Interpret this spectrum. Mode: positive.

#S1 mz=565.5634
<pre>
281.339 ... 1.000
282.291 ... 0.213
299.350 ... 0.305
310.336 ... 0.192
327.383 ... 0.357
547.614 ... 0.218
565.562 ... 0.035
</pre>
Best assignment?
Ion formula C36H73N2O2+; adduct and structure open. This scan alone may not settle the call. Much of the strong signal is not assigned to this ion. RT = 22.7 min

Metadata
Instrument: LTQ Velos ETD
Study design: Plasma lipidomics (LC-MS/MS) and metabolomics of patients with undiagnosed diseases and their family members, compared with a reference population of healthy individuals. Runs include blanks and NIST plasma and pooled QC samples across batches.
Run type: blank
Method: LC-MS/MS lipidomics, positive mode
Project: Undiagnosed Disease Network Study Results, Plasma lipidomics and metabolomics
